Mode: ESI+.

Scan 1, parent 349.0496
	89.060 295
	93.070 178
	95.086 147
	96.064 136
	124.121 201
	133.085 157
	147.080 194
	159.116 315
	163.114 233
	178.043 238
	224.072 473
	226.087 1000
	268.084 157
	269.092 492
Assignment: Mass differences fit SO3 to 269.092. Fragments with one fitting formula: 95.086 C7H11+, 93.070 C7H9+, 89.060 C4H9O2+. Commonly read as 89.060 (polyethylene glycol unit), though other structures fit.

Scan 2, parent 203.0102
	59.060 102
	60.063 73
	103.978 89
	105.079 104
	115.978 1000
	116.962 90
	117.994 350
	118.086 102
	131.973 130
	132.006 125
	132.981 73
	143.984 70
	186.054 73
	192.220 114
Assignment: Unknown.

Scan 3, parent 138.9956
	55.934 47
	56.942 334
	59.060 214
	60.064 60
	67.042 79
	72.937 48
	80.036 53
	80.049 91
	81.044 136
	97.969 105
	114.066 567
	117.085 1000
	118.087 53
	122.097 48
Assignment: Not annotated.

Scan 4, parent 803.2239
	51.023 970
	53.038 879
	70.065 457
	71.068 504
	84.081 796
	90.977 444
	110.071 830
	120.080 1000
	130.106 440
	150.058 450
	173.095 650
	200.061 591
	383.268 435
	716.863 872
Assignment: Fragments with one fitting formula: 120.080 C8H10N+, 110.071 C5H8N3+, 84.081 C5H10N+, 70.065 C4H8N+, 53.038 C4H5+, 51.023 C4H3+. Commonly read as 120.080 (phenylalanine immonium), 110.071 (histidine immonium), 84.081 (lysine or pipecolate immonium), though other structures fit.

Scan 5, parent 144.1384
	52.018 143
	53.026 184
	54.034 1000 C3H4N+ loss of C5H14O
	57.034 459 C3H5O+ loss of C5H13N
	60.064 272
	61.040 529
	62.929 124
	72.081 881 C4H10N+ loss of C4H8O
	74.097 241 C4H12N+ loss of C4H6O
	80.037 250
	81.045 656
	82.052 135
	102.128 343 C6H16N+ loss of C2H2O
	103.955 434
Assignment: Ion C8H18NO+, likely [M+H]+ of C8H17NO; structure open. Estimated probability 0.90.

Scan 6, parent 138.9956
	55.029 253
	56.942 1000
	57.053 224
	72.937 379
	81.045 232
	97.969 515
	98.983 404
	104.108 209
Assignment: Reads as inorganic or metal-containing ion. Estimated probability 0.65.

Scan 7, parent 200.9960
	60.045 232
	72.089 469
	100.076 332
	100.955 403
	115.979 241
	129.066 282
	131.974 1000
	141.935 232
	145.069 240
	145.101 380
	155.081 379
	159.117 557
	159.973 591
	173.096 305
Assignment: Unassigned.

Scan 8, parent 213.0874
	59.069 354
	73.029 922 C3H5O2+
	134.089 211
	141.066 799 C6H9N2O2+ loss of C3H4O2
	157.086 254 C8H13O3+ loss of CN2O
	170.110 80
	193.040 81
	198.092 123
	213.087 1000 precursor
Assignment: Ion C9H13N2O4+, likely [M+H]+ of C9H12N2O4; structure open. Estimated probability 0.86.

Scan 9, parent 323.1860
	57.070 83 C4H9+
	71.049 64 C4H7O+
	95.049 106 C6H7O+
	95.085 63 C7H11+
	107.086 30
	161.081 119 C7H13O4+
	163.112 1000 C11H15O+
	180.175 86
	197.096 61
	209.132 54 C16H17+
	250.131 109
	259.208 60
	267.125 174
	323.187 176 precursor
Assignment: Ion formula probably C18H27O5+. Estimated probability 0.60.
Ranked candidates for C18H26O5 [M+H]+: CC(C)(C)c1cc(CCC(=O)OCC2(CO)COC2)ccc1O (in silico) 14%; not listed 86%

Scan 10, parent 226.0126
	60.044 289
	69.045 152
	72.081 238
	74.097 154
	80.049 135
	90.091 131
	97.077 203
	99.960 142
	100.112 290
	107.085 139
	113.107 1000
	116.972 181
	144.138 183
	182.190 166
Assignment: Fragments with one fitting formula: 69.045 C3H5N2+, 60.044 C2H6NO+.

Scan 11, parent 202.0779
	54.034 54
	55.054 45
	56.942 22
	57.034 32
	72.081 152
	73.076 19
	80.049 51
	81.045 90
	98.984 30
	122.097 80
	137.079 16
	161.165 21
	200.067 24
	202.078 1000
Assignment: Fragments with one fitting formula: 122.097 C8H12N+, 73.076 C3H9N2+.

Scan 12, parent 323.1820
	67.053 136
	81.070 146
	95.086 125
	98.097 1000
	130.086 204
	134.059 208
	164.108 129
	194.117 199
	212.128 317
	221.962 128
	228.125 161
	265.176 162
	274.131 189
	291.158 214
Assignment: Tentative formulas, best first: C13H27N2O7+ (48% of fragment height). Fragments with one fitting formula: 130.086 C6H12NO2+, 98.097 C6H12N+, 95.086 C7H11+, 81.070 C6H9+, 67.053 C5H7+.

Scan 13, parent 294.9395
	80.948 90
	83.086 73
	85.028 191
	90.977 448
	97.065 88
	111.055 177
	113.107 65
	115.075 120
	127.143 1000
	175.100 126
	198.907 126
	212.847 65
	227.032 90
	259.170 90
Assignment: Fragments with one fitting formula: 85.028 C4H5O2+, 83.086 C6H11+.

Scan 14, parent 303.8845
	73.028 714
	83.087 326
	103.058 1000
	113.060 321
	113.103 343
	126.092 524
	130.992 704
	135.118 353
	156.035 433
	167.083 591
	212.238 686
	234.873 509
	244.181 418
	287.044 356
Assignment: Fragments with one fitting formula: 73.028 C3H5O2+.

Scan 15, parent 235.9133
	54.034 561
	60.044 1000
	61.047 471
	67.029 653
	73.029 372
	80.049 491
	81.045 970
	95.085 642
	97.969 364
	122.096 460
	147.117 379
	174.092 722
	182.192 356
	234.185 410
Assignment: No annotation.

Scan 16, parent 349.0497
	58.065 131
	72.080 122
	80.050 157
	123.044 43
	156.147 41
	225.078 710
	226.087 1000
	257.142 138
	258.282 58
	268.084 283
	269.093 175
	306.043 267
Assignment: Tentative formulas, best first: C15H13N2O6S+ (85% of fragment height). Top candidate: [M+H]+ of C15H12N2O6S. Under C15H13N2O6S+: peaks explained: 306.043 C14H12NO5S+, 269.093 C15H13N2O3+, 226.087 C14H12NO2+, 123.044 C7H7O2+, 80.050 C5H6N+. Mass differences fit HNCO to 306.043, SO3 to 269.093.

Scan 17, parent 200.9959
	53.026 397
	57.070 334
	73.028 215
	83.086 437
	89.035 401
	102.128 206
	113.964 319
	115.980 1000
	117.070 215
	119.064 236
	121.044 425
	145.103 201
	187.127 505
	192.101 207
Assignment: Fragments with one fitting formula: 73.028 C3H5O2+.

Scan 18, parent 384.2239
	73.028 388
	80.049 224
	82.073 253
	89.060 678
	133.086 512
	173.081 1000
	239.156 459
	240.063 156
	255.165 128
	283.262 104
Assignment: Tentative formulas, best first: C16H34NO9+ (62% of fragment height). Top candidate: [M+NH4]+ of C16H30O9. Under C16H34NO9+: assigned ions: 173.081 C8H13O4+, 133.086 C6H13O3+, 89.060 C4H9O2+, 73.028 C3H5O2+.

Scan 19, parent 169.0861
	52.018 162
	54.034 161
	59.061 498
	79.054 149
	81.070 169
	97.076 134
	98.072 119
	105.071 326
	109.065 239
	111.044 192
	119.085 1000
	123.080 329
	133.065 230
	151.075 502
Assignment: Ion C9H13O3+, likely [M+H]+ of C9H12O3; structure open.

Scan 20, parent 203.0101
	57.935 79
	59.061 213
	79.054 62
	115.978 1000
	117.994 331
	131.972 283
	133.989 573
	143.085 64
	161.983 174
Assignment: Fragments with one fitting formula: 79.054 C6H7+.

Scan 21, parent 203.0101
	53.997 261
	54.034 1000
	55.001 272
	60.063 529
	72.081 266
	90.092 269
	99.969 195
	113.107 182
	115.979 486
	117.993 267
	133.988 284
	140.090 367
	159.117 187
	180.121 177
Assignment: Fragments with one fitting formula: 54.034 C3H4N+.

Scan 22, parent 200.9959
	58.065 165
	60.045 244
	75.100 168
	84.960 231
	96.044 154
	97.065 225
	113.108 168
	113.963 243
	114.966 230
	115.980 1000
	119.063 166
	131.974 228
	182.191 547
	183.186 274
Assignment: Unassigned.

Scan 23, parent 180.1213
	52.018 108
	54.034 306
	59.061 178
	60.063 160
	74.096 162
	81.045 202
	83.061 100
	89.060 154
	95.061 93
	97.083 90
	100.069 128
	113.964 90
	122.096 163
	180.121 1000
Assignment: Fragments with one fitting formula: 89.060 C4H9O2+, 83.061 C4H7N2+, 74.096 C4H12N+, 59.061 C2H7N2+. Commonly read as 89.060 (polyethylene glycol unit), though other structures fit.

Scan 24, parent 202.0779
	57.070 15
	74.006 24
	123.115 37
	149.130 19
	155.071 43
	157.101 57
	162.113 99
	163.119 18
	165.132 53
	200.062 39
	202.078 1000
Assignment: No annotation.

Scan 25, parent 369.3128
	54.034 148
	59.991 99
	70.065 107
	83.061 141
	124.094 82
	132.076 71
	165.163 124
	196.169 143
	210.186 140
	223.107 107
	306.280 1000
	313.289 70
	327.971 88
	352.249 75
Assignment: Tentative formulas, best first: C21H41N2O3+ (59% of fragment height). Fragments with one fitting formula: 165.163 C12H21+, 83.061 C4H7N2+, 70.065 C4H8N+, 54.034 C3H4N+.

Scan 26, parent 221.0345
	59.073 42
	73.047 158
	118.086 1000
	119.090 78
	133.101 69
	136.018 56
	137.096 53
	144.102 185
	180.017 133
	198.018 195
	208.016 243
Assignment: No annotation.

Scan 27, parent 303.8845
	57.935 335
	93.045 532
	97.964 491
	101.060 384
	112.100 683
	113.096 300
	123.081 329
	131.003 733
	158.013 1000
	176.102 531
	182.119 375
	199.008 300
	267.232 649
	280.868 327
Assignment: Fragments with one fitting formula: 101.060 C5H9O2+, 93.045 C5H5N2+.

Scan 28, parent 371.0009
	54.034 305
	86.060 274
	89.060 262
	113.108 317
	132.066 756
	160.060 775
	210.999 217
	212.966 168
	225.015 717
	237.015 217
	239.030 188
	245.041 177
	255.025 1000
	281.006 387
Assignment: Fragments with one fitting formula: 132.066 C5H10NO3+, 113.108 C6H13N2+, 89.060 C4H9O2+, 86.060 C4H8NO+, 54.034 C3H4N+. Commonly read as 89.060 (polyethylene glycol unit), though other structures fit.

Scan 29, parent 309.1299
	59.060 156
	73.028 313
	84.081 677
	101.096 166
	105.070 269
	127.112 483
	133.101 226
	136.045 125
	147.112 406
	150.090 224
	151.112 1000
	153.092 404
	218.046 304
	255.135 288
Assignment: Tentative formulas, best first: C11H21N2O8+ (70% of fragment height). Fragments with one fitting formula: 151.112 C10H15O+, 147.112 C6H15N2O2+, 133.101 C10H13+, 127.112 C8H15O+, 105.070 C8H9+, 84.081 C5H10N+, 73.028 C3H5O2+, 59.060 C2H7N2+. Commonly read as 84.081 (lysine or pipecolate immonium), though other structures fit.
